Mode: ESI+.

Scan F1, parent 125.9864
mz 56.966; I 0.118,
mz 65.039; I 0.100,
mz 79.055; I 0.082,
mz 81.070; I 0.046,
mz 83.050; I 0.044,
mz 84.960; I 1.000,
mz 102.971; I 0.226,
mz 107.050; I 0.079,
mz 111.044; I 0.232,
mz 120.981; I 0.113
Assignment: Likely inorganic or metal-containing ion. This scan alone may not settle the call. Elutes at 146 s.

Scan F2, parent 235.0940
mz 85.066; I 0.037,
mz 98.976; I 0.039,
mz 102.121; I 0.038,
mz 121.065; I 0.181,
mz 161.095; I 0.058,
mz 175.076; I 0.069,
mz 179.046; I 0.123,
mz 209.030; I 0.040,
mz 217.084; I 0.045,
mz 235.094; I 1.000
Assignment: Best ion formula, uncertain: C11H16NaO4+. Elutes at 103 s.

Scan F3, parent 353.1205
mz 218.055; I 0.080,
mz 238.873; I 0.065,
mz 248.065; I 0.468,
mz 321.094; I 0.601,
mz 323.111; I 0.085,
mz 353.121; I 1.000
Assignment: Best ion formula, uncertain: C15H22NaO8+. Elutes at 147 s.

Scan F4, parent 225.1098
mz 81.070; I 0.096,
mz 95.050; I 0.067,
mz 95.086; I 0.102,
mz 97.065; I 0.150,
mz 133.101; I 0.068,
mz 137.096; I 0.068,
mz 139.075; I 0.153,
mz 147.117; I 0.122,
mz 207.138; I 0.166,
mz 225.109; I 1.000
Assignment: Best ion formula, uncertain: C10H18NaO4+. The call may need more than this one scan. Elutes at 154 s.

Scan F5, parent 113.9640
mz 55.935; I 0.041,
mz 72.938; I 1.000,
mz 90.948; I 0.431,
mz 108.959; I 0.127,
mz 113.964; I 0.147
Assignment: Likely iron adduct ion: FeC2H4NO+. Elutes at 148 s.

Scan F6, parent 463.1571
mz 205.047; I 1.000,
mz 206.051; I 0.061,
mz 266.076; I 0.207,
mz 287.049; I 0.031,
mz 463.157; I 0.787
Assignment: Tentatively COc1cc(C(O)C(CO)Oc2c(OC)cc(C(O)C(O)CO)cc2OC)ccc1O (C21H28O10, [M+Na]+). Elutes at 142 s.
Candidates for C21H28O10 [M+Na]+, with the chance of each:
- COc1cc(C(O)C(CO)Oc2c(OC)cc(C(O)C(O)CO)cc2OC)ccc1O 59%
- not listed 41%

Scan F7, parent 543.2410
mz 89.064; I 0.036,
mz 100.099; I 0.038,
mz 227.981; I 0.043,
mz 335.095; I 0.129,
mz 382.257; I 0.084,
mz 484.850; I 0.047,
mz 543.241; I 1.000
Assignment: Best ion formula, uncertain: C24H40NaO12+. Elutes at 155 s.

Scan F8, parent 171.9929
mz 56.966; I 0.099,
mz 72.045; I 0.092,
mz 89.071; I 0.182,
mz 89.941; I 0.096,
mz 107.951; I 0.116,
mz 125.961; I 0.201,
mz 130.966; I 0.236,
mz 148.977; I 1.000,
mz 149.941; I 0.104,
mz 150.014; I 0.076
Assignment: Likely inorganic or metal-containing ion. Elutes at 103 s.

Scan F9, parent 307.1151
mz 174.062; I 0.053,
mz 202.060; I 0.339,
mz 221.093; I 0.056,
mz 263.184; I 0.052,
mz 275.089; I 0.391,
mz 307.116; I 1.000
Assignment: Best ion formula, uncertain: C14H20NaO6+. Elutes at 150 s.

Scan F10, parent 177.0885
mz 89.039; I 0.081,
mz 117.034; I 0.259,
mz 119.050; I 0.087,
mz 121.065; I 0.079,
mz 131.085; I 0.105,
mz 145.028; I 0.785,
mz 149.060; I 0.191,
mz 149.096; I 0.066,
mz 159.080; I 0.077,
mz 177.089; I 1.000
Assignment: Best ion formula, uncertain: C9H14NaO2+. This ion alone may not settle the call. Elutes at 146 s.

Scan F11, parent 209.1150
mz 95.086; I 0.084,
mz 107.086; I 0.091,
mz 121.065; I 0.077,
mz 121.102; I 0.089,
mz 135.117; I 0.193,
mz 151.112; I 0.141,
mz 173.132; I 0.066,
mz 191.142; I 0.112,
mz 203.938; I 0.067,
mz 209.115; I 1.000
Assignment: Best ion formula, uncertain: C10H18NaO3+. The call may need more than this one scan. Elutes at 156 s.

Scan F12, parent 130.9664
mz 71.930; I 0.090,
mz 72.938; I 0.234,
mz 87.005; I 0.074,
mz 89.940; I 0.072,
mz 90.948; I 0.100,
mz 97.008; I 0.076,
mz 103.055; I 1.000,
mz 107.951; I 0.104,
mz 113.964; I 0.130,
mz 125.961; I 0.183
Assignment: Likely iron adduct ion: FeC2H5NO2+. Elutes at 157 s.

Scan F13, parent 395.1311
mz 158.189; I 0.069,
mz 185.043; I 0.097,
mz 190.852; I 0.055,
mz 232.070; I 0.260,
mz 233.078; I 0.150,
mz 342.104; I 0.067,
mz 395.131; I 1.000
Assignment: [M+Na]+ of C17H24O9; probably Syringin, COc1cc(C=CCO)cc(OC)c1OC1OC(CO)C(O)C(O)C1O or a near isomer. Elutes at 119 s.

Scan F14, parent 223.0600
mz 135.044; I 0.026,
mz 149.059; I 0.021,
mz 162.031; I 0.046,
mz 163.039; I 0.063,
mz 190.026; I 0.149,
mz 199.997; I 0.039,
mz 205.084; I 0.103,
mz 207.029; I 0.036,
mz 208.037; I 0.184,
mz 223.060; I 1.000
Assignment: [M+H]+ of C11H10O5; a weak lead is Fraxidin, COc1cc2ccc(=O)oc2c(O)c1OC or something close to it. Likely class: Coumarins and derivatives. Elutes at 148 s.
Candidates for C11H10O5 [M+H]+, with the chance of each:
- Fraxidin, COc1cc2ccc(=O)oc2c(O)c1OC 15%
- Isofraxidin, COc1cc2ccc(=O)oc2c(OC)c1O 7%
- 6-hydroxy-7,8-dimethoxycoumarin, COc1c(O)cc2ccc(=O)oc2c1OC 5%
- not listed 73%

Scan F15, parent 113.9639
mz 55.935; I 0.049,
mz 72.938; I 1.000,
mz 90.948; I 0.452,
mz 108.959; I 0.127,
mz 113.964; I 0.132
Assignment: Likely iron adduct ion: FeC2H4NO+. Elutes at 118 s.

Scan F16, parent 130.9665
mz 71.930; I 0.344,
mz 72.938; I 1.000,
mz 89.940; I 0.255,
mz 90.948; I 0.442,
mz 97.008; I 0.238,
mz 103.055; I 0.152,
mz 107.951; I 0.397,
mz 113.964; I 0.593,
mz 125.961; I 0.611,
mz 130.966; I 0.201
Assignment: Likely inorganic or metal-containing ion. Elutes at 124 s.

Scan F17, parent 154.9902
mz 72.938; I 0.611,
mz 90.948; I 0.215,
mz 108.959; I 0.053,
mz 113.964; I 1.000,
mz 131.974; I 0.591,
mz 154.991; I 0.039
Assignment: Likely inorganic or metal-containing ion. Elutes at 130 s.

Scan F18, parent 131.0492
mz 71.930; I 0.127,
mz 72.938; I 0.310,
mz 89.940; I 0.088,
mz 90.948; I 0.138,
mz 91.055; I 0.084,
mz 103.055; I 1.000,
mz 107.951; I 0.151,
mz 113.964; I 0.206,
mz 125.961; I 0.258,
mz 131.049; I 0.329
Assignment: Composition C9H7O+; not identified further. Elutes at 152 s.

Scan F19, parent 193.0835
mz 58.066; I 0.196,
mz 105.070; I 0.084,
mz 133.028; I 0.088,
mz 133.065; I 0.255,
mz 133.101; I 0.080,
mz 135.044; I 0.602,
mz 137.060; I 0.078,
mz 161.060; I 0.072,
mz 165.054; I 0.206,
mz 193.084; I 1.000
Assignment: Composition C9H14NaO3+; not identified further. This ion alone may not settle the call. Elutes at 138 s.

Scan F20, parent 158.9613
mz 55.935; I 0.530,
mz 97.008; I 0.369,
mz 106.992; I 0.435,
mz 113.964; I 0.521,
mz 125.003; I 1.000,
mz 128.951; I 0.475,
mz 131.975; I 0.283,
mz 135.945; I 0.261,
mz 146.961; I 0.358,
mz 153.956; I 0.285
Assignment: Likely inorganic or metal-containing ion. Elutes at 122 s.

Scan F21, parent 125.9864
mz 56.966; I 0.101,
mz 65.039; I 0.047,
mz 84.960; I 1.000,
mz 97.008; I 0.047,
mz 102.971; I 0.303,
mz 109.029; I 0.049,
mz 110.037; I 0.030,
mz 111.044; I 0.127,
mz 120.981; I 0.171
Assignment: Likely calcium adduct ion: CaC3H4NO2+. Elutes at 113 s.

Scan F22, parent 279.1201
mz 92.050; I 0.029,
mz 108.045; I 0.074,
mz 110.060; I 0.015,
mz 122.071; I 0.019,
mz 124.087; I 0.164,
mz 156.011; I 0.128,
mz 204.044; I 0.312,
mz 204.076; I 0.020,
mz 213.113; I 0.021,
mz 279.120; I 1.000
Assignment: Composition C13H20NaO5+; not identified further. This ion alone may not settle the call. Elutes at 144 s.

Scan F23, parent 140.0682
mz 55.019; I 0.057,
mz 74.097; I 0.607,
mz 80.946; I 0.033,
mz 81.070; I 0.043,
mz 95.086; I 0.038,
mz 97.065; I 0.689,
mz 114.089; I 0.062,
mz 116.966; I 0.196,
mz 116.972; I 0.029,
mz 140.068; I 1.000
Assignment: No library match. Formula: undetermined. Elutes at 127 s.

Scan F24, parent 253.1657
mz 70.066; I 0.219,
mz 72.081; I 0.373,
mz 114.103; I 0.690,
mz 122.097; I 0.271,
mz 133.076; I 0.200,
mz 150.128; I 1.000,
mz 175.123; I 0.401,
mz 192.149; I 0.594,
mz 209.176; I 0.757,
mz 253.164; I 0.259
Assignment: Best ion formula, uncertain: C12H21N4O2+. Elutes at 139 s.

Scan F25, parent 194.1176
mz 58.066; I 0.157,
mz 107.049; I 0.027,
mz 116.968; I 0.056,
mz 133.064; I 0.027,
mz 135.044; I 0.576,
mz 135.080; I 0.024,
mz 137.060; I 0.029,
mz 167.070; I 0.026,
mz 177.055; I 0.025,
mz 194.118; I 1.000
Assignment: Tentatively (4-carboxyphenyl)methyl-trimethylazanium, C[N+](C)(C)Cc1ccc(C(=O)O)cc1 (C11H16NO2, [M]+). Elutes at 128 s.
Candidates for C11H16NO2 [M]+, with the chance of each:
- (4-carboxyphenyl)methyl-trimethylazanium, C[N+](C)(C)Cc1ccc(C(=O)O)cc1 55%
- (3-carboxyphenyl)methyl-trimethylazanium, C[N+](C)(C)Cc1cccc(C(=O)O)c1 6%
- not listed 39%

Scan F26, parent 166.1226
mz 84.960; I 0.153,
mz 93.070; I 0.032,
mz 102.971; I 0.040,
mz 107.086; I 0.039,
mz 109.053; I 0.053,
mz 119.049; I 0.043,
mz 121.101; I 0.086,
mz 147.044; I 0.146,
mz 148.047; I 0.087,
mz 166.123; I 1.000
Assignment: Composition C10H16NO+; not identified further. Elutes at 157 s.

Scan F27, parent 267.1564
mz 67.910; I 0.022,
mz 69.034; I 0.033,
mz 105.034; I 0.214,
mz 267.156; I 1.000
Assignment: Best ion formula, uncertain: C13H24NaO4+. This ion alone may not settle the call. Elutes at 137 s.

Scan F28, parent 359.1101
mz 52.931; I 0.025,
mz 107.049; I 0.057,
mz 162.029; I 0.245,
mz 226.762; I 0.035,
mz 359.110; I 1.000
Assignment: Best ion formula, uncertain: C17H20NaO7+. Elutes at 143 s.

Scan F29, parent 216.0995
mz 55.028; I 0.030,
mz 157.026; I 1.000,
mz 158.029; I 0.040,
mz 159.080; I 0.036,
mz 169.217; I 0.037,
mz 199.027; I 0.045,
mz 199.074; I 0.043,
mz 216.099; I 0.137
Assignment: Best ion formula, uncertain: C11H15NNaO2+. Elutes at 111 s.

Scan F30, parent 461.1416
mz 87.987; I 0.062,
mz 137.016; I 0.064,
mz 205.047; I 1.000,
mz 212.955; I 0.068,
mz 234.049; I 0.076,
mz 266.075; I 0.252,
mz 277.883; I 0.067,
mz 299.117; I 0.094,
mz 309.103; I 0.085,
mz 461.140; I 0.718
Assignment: Ion C21H26NaO10+, likely [M+Na]+ of C21H26O10; structure open. This scan alone may not settle the call. Elutes at 148 s.

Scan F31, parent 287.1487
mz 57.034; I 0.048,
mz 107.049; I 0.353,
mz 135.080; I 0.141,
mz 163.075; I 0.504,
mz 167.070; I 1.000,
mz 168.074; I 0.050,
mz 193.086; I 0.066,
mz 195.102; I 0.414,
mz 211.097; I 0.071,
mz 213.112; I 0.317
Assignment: Tentatively COc1cc(CCCO)cc(OC)c1OC(CO)CO (C14H22O6, [M+H]+). Likely class: Benzene and substituted derivatives. Elutes at 149 s.
Candidates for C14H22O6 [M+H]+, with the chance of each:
- COc1cc(CCCO)cc(OC)c1OC(CO)CO 68%
- not listed 32%

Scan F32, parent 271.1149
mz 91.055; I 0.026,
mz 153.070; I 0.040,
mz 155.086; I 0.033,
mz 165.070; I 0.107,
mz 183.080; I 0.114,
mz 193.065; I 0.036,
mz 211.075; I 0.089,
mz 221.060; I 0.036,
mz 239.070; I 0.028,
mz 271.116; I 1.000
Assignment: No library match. Formula: undetermined. Fragments with one fitting formula: 155.086 C12H11+. Elutes at 160 s.

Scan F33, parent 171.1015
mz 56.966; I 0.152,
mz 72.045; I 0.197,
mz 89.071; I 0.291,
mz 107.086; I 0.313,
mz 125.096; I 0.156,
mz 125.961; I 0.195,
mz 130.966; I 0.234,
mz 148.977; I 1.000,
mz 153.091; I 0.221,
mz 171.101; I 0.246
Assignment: Composition C9H15O3+; not identified further. This scan alone may not settle the call. Much of the strong signal is not assigned to this ion. Elutes at 132 s.

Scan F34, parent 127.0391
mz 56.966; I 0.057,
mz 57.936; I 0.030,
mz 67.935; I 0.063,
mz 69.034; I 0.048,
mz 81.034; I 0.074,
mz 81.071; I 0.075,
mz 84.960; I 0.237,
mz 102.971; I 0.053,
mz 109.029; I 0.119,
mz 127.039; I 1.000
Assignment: Best ion formula, uncertain: C6H7O3+. This scan alone may not settle the call. Elutes at 126 s.

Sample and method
Mass spectrometer: Q Exactive
Run type: blank
Method: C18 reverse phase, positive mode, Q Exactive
Project: ONR Primary - Stool and Plasma
Repository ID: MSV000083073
